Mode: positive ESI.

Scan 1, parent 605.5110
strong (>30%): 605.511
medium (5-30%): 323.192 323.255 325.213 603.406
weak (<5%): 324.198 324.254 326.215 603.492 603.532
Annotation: Ion formula C36H70NaO5+; adduct and structure open. This ion alone may not settle the call. tR 783 s.

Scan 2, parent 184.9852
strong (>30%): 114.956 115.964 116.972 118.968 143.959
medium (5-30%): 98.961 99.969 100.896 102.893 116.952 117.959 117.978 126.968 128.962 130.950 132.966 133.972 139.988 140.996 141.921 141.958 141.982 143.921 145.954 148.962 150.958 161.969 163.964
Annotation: Reads as inorganic or metal-containing ion. Confidence 0.80. tR 820 s.

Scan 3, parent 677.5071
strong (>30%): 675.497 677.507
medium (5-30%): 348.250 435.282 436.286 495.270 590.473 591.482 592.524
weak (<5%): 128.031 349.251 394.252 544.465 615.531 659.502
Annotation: Ion formula C37H70N2NaO7+; adduct and structure open. This scan alone may not settle the call. tR 766 s.

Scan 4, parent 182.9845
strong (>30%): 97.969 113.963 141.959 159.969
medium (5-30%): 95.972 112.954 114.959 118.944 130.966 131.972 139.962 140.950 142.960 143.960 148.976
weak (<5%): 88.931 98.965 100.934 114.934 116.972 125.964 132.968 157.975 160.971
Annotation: Reads as inorganic or metal-containing ion. Confidence 0.80. tR 833 s.

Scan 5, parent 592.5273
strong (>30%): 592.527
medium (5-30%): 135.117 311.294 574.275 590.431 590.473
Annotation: Ion formula C35H71NNaO4+; adduct and structure open. This ion alone may not settle the call. tR 800 s.

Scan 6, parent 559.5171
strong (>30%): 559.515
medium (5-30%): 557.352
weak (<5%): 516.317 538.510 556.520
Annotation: Ion formula C34H68N2NaO2+; adduct and structure open. This ion alone may not settle the call. tR 764 s.

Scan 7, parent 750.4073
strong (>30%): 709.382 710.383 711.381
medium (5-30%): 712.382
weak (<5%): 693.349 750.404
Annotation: Candidate ion formulas, none certain: C39H60NO13+, score 0.10. tR 763 s.

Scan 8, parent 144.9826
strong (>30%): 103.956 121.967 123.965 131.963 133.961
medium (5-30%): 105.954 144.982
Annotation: Reads as inorganic or metal-containing ion. Confidence 0.80. tR 777 s.

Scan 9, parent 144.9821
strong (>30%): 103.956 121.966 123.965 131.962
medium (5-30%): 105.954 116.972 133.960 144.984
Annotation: Reads as inorganic or metal-containing ion. Confidence 0.80. tR 822 s.

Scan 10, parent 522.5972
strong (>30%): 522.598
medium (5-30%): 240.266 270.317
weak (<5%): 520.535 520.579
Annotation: Ion formula C36H76N+; adduct and structure open. tR 804 s.

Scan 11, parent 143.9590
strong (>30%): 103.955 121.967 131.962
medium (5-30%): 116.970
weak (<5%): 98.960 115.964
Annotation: Reads as inorganic or metal-containing ion. Confidence 0.80. tR 819 s.

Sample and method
Organism: Homo sapiens
Acquired on: maXis
Study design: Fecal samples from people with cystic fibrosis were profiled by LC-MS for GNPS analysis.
Clinical group: cystic fibrosis
Material: feces
Study: CF Fecal study
Accession: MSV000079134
